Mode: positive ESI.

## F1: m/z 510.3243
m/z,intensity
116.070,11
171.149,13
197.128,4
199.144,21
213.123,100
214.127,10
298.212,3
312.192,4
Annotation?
[M+H]+ of C25H43N5O6; probably CC(C)C(N)C(=O)NC(C(=O)NC(C(=O)N1CCCC1C(=O)N1CCCC1C(=O)O)C(C)C)C(C)C or a near isomer. Likely class: Polypeptides. Elutes at 4.2 min.
Possible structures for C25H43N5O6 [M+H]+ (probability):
- 0.78 CC(C)C(N)C(=O)NC(C(=O)NC(C(=O)N1CCCC1C(=O)N1CCCC1C(=O)O)C(C)C)C(C)C
- 0.22 something else
Annotated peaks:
- m/z 116.070 C5H10NO2+
- m/z 171.149 C9H19N2O+
- m/z 199.144 C10H19N2O2+
- m/z 213.123 C10H17N2O3+
- m/z 312.192 C15H26N3O4+

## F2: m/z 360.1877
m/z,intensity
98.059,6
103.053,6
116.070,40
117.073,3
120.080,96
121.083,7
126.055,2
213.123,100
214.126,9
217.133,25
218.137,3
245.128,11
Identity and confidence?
[M+H]+ of C19H25N3O4; probably Phe-Pro-Pro, NC(Cc1ccccc1)C(=O)N1CCCC1C(=O)N1CCCC1C(=O)O or a near isomer. Elutes at 4.4 min.
Possible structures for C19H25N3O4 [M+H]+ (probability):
- 0.76 Phe-Pro-Pro, NC(Cc1ccccc1)C(=O)N1CCCC1C(=O)N1CCCC1C(=O)O
- 0.24 something else
Annotated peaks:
- m/z 98.059 C5H8NO+
- m/z 103.053 C8H7+
- m/z 116.070 C5H10NO2+
- m/z 120.080 C8H10N+
- m/z 213.123 C10H17N2O3+
- m/z 217.133 C13H17N2O+
- m/z 245.128 C14H17N2O2+

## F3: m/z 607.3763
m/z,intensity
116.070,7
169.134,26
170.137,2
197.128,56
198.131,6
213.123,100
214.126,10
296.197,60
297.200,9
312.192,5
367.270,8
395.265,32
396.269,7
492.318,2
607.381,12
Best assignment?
[M+H]+ of C30H50N6O7; a weak lead is CC(C)C(NC(=O)C1CCCN1)C(=O)NC(C(=O)NC(C(=O)N1CCCC1C(=O)N1CCCC1C(=O)O)C(C)C)C(C)C or something close to it. Likely class: Polypeptides. Elutes at 4.6 min.
Possible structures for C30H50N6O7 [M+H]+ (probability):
- 0.65 CC(C)C(NC(=O)C1CCCN1)C(=O)NC(C(=O)NC(C(=O)N1CCCC1C(=O)N1CCCC1C(=O)O)C(C)C)C(C)C
- 0.04 CC(C)C(N)C(=O)N1CCCC1C(=O)NC(C(=O)NC(C(=O)N1CCCC1C(=O)N1CCCC1C(=O)O)C(C)C)C(C)C (in silico)
- 0.31 something else
Annotated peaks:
- m/z 116.070 C5H10NO2+
- m/z 169.134 C9H17N2O+
- m/z 197.128 C10H17N2O2+
- m/z 213.123 C10H17N2O3+
- m/z 607.381 C30H51N6O7+ (precursor)

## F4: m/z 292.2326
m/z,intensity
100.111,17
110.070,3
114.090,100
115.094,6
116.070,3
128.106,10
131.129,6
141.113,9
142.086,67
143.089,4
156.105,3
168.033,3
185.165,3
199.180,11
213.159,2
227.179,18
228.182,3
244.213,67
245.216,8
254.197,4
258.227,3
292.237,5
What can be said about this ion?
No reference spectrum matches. Candidate ion formulas, none certain: C12H30N5O3+ (score 0.09, explains 78%). By mass alone: 131.129 C5H15N4+, 100.111 C6H14N+. Elutes at 4.9 min.

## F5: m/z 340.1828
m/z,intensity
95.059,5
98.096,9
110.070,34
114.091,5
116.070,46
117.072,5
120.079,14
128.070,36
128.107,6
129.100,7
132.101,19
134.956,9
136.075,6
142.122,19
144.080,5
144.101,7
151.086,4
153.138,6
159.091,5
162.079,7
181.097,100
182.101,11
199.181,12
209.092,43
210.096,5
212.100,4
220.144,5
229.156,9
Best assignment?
Tentative composition C16H26N3O5+. This scan alone may not settle the call. Elutes at 4.5 min.
Annotated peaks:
- m/z 95.059 C5H7N2+
- m/z 98.096 C6H12N+
- m/z 110.070 C5H8N3+
- m/z 114.091 C6H12NO+
- m/z 116.070 C5H10NO2+
- m/z 120.079 C8H10N+
- m/z 128.070 C6H10NO2+
- m/z 128.107 C7H14NO+
- m/z 132.101 C6H14NO2+
- m/z 136.075 C8H10NO+
- m/z 142.122 C8H16NO+
- m/z 144.080 C10H10N+
- m/z 144.101 C7H14NO2+
- m/z 151.086 C8H11N2O+
- m/z 153.138 C9H17N2+
- m/z 159.091 C10H11N2+
- m/z 181.097 C9H13N2O2+
- m/z 199.181 C11H23N2O+
- m/z 212.100 C9H14N3O3+
- m/z 220.144 C12H18N3O+

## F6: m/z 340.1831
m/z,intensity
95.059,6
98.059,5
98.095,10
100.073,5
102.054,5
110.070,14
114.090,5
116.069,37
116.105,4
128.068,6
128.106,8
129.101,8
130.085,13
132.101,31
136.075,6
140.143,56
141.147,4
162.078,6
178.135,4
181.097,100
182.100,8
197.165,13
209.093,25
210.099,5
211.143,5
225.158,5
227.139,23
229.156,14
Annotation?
Likely formula C16H25N3O5 ([M+H]+, ion C16H26N3O5+). This scan alone may not settle the call. Elutes at 4.3 min.
Annotated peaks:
- m/z 95.059 C5H7N2+
- m/z 98.059 C5H8NO+
- m/z 98.095 C6H12N+
- m/z 100.073 C5H10NO+
- m/z 102.054 C4H8NO2+
- m/z 110.070 C5H8N3+
- m/z 114.090 C6H12NO+
- m/z 116.069 C5H10NO2+
- m/z 116.105 C6H14NO+
- m/z 128.068 C6H10NO2+
- m/z 128.106 C7H14NO+
- m/z 130.085 C6H12NO2+
- m/z 132.101 C6H14NO2+
- m/z 136.075 C8H10NO+
- m/z 140.143 C9H18N+
- m/z 181.097 C9H13N2O2+
- m/z 197.165 C11H21N2O+
- m/z 211.143 C11H19N2O2+
- m/z 225.158 C12H21N2O2+
- m/z 227.139 C11H19N2O3+

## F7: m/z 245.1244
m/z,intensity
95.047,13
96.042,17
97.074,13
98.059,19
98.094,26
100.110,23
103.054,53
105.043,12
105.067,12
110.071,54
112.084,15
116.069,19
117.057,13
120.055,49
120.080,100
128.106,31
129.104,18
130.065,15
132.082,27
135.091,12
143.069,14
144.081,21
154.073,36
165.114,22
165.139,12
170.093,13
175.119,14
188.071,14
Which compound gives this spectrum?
Tentative composition C14H17N2O2+. This scan alone may not settle the call. Elutes at 4.5 min.
Annotated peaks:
- m/z 95.047 C6H7O+
- m/z 96.042 C5H6NO+
- m/z 98.059 C5H8NO+
- m/z 98.094 C6H12N+
- m/z 103.054 C8H7+
- m/z 105.043 C6H5N2+
- m/z 116.069 C5H10NO2+
- m/z 120.080 C8H10N+
- m/z 130.065 C9H8N+
- m/z 132.082 C9H10N+
- m/z 135.091 C8H11N2+
- m/z 144.081 C10H10N+
- m/z 188.071 C11H10NO2+ (loss of C3H7N)

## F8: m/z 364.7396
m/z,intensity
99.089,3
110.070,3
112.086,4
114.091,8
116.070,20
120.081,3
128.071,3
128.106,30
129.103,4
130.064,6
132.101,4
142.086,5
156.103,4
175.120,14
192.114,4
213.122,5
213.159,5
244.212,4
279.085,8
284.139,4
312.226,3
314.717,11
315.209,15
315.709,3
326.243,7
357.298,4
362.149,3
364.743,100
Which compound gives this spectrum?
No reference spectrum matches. No confident formula. By mass alone: 156.103 C8H14NO2+, 120.081 C8H10N+, 116.070 C5H10NO2+. Elutes at 5.0 min.

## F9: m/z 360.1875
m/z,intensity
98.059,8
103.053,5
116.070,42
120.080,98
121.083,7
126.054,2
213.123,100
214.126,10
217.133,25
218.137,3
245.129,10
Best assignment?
[M+H]+ of C19H25N3O4; probably Phe-Pro-Pro, NC(Cc1ccccc1)C(=O)N1CCCC1C(=O)N1CCCC1C(=O)O or a near isomer. Likely class: Polypeptides. Elutes at 4.3 min.
Possible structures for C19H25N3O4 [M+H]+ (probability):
- 0.76 Phe-Pro-Pro, NC(Cc1ccccc1)C(=O)N1CCCC1C(=O)N1CCCC1C(=O)O
- 0.24 something else
Annotated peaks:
- m/z 98.059 C5H8NO+
- m/z 103.053 C8H7+
- m/z 116.070 C5H10NO2+
- m/z 120.080 C8H10N+
- m/z 213.123 C10H17N2O3+
- m/z 217.133 C13H17N2O+
- m/z 245.129 C14H17N2O2+

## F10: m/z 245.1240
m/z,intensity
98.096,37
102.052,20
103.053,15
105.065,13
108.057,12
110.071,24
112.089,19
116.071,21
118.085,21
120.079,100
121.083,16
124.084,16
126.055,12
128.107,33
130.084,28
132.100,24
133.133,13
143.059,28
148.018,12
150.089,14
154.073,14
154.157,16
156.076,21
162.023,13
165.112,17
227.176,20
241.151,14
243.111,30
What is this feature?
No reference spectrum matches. Candidate ion formulas, none certain: C14H17N2O2+ (score 0.10, explains 74%). By mass alone: 133.133 C6H17N2O+, 118.085 C5H12NO2+, 116.071 C5H10NO2+, 98.096 C6H12N+. Elutes at 4.2 min.

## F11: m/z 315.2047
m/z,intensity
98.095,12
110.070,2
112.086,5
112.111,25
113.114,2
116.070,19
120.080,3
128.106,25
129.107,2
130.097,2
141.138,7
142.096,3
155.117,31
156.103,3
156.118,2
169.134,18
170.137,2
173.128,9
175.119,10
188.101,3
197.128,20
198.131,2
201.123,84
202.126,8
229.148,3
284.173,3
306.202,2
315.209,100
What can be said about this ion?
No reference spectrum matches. No confident formula. By mass alone: 141.138 C8H17N2+, 116.070 C5H10NO2+, 112.111 C7H14N+, 98.095 C6H12N+. Elutes at 4.0 min.

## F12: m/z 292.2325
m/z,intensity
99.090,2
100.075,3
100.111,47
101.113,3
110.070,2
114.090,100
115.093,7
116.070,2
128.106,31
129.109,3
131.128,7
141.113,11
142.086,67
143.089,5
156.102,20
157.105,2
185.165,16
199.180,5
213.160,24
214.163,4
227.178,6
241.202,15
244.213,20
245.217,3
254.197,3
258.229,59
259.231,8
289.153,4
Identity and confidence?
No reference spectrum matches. Candidate ion formulas, none certain: C12H30N5O3+ (score 0.12, explains 83%). By mass alone: 131.128 C5H15N4+, 100.111 C6H14N+. Elutes at 5.0 min.

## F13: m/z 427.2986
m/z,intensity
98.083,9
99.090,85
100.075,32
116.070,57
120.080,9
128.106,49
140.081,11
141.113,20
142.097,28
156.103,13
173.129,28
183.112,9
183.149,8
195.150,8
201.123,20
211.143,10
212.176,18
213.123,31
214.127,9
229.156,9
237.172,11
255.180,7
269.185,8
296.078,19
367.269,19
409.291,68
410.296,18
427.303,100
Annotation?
[M+H]+ of C20H38N6O4; a weak lead is leupeptin, CC(=O)NC(CC(C)C)C(=O)NC(CC(C)C)C(=O)NC(C=O)CCCNC(=N)N or something close to it. Likely class: Carboxylic acids and derivatives. Elutes at 4.5 min.
Annotated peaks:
- m/z 99.090 C5H11N2+
- m/z 100.075 C5H10NO+
- m/z 116.070 C5H10NO2+
- m/z 120.080 C8H10N+
- m/z 128.106 C7H14NO+
- m/z 140.081 C6H10N3O+
- m/z 141.113 C6H13N4+
- m/z 142.097 C6H12N3O+
- m/z 156.103 C8H14NO2+
- m/z 173.129 C8H17N2O2+
- m/z 183.112 C9H15N2O2+
- m/z 183.149 C10H19N2O+
- m/z 195.150 C11H19N2O+
- m/z 201.123 C9H17N2O3+
- m/z 211.143 C11H19N2O2+
- m/z 213.123 C10H17N2O3+
- m/z 237.172 C12H21N4O+
- m/z 255.180 C12H23N4O2+
- m/z 367.269 C19H35N4O3+ (loss of CH4N2O)
- m/z 409.291 C20H37N6O3+ (loss of H2O)
- m/z 427.303 C20H39N6O4+ (precursor)

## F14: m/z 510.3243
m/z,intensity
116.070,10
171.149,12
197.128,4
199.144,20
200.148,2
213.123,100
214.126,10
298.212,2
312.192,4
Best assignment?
[M+H]+ of C25H43N5O6; probably CC(C)C(N)C(=O)NC(C(=O)NC(C(=O)N1CCCC1C(=O)N1CCCC1C(=O)O)C(C)C)C(C)C or a near isomer. Likely class: Polypeptides. Elutes at 4.1 min.
Possible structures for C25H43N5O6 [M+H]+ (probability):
- 0.78 CC(C)C(N)C(=O)NC(C(=O)NC(C(=O)N1CCCC1C(=O)N1CCCC1C(=O)O)C(C)C)C(C)C
- 0.22 something else
Annotated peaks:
- m/z 116.070 C5H10NO2+
- m/z 171.149 C9H19N2O+
- m/z 199.144 C10H19N2O2+
- m/z 213.123 C10H17N2O3+
- m/z 312.192 C15H26N3O4+

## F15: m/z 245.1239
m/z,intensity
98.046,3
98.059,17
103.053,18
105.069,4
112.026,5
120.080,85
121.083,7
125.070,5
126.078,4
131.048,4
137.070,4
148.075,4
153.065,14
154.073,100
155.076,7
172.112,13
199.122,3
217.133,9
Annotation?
[M+H]+ of C14H16N2O2; probably cyclo(L-Phe-D-Pro), O=C1NC(Cc2ccccc2)C(=O)N2CCCC12 or a near isomer. Likely class: Carboxylic acids and derivatives. Elutes at 4.7 min.
Possible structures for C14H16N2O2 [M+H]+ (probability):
- 0.84 cyclo(L-Phe-D-Pro), O=C1NC(Cc2ccccc2)C(=O)N2CCCC12
- 0.16 something else
Annotated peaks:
- m/z 98.059 C5H8NO+
- m/z 103.053 C8H7+
- m/z 120.080 C8H10N+
- m/z 125.070 C6H9N2O+
- m/z 131.048 C9H7O+
- m/z 137.070 C7H9N2O+
- m/z 148.075 C9H10NO+ (loss of C5H7NO)
- m/z 153.065 C7H9N2O2+ (loss of C7H8)
- m/z 172.112 C12H14N+ (loss of C2H3NO2)
- m/z 217.133 C13H17N2O+ (loss of CO)

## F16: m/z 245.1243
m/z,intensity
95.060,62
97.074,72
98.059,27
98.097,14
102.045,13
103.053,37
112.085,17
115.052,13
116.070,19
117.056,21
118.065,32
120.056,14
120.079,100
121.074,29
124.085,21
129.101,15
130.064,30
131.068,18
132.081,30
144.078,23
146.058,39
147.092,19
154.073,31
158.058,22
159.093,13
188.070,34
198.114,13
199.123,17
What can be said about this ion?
Tentative composition C14H17N2O2+. This scan alone may not settle the call. Elutes at 4.4 min.
Annotated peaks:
- m/z 95.060 C5H7N2+
- m/z 97.074 C5H9N2+
- m/z 98.059 C5H8NO+
- m/z 98.097 C6H12N+
- m/z 103.053 C8H7+
- m/z 115.052 C9H7+
- m/z 116.070 C5H10NO2+
- m/z 118.065 C8H8N+
- m/z 120.079 C8H10N+
- m/z 121.074 C7H9N2+
- m/z 130.064 C9H8N+
- m/z 132.081 C9H10N+
- m/z 144.078 C10H10N+
- m/z 146.058 C9H8NO+ (loss of C5H9NO)
- m/z 147.092 C9H11N2+ (loss of C5H6O2)
- m/z 158.058 C10H8NO+ (loss of C4H9NO)
- m/z 188.070 C11H10NO2+ (loss of C3H7N)
- m/z 199.123 C13H15N2+ (loss of CH2O2)

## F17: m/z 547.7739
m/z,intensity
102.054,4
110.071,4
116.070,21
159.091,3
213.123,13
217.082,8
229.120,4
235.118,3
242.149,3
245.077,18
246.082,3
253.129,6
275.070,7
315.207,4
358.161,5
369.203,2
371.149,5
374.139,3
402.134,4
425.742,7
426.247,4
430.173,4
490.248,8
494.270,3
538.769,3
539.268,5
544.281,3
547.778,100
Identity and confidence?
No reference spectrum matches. No confident formula. By mass alone: 116.070 C5H10NO2+, 102.054 C4H8NO2+. Elutes at 4.1 min.

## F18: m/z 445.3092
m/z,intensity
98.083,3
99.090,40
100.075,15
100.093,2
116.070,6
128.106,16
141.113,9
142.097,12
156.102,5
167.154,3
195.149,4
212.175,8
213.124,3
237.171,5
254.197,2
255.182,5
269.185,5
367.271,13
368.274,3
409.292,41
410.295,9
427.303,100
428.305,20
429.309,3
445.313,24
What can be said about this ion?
Tentative composition C20H41N6O5+. Another ion of the same compound would help confirm this. Elutes at 4.5 min.
Annotated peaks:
- m/z 99.090 C5H11N2+
- m/z 100.075 C5H10NO+
- m/z 116.070 C5H10NO2+
- m/z 128.106 C7H14NO+
- m/z 141.113 C6H13N4+
- m/z 142.097 C6H12N3O+
- m/z 156.102 C8H14NO2+
- m/z 212.175 C11H22N3O+
- m/z 269.185 C14H25N2O3+
- m/z 367.271 C19H35N4O3+ (loss of CH6N2O2)
- m/z 409.292 C20H37N6O3+ (loss of 2 H2O)
- m/z 427.303 C20H39N6O4+ (loss of H2O)
- m/z 445.313 C20H41N6O5+ (precursor)

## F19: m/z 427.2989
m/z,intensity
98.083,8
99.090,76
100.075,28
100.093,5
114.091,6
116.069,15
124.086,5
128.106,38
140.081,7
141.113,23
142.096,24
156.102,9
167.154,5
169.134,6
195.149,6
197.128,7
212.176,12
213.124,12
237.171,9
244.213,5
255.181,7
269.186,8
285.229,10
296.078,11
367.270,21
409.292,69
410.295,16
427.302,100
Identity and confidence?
[M+H]+ of C20H38N6O4; probably leupeptin, CC(=O)NC(CC(C)C)C(=O)NC(CC(C)C)C(=O)NC(C=O)CCCNC(=N)N or a near isomer. Elutes at 4.6 min.
Possible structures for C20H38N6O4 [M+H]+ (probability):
- 0.23 leupeptin, CC(=O)NC(CC(C)C)C(=O)NC(CC(C)C)C(=O)NC(C=O)CCCNC(=N)N
- 0.03 Acetyl-leucyl-isoleucyl-argininal, CCC(C)C(NC(=O)C(CC(C)C)NC(C)=O)C(=O)NC(C=O)CCCNC(=N)N
- 0.74 something else
Annotated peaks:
- m/z 99.090 C5H11N2+
- m/z 100.075 C5H10NO+
- m/z 114.091 C6H12NO+
- m/z 116.069 C5H10NO2+
- m/z 124.086 C6H10N3+
- m/z 128.106 C7H14NO+
- m/z 140.081 C6H10N3O+
- m/z 141.113 C6H13N4+
- m/z 142.096 C6H12N3O+
- m/z 156.102 C8H14NO2+
- m/z 167.154 C10H19N2+
- m/z 169.134 C9H17N2O+
- m/z 195.149 C11H19N2O+
- m/z 197.128 C10H17N2O2+
- m/z 237.171 C12H21N4O+
- m/z 244.213 C11H26N5O+
- m/z 367.270 C19H35N4O3+ (loss of CH4N2O)
- m/z 409.292 C20H37N6O3+ (loss of H2O)
- m/z 427.302 C20H39N6O4+ (precursor)

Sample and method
Organism or sample type: Photorhabdus or Xenorhabdus
Instrument: impact
Preparation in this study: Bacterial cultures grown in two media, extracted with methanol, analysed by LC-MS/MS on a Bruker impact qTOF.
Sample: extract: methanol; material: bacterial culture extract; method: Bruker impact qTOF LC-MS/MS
Dataset: PhotoXeno Thai screen
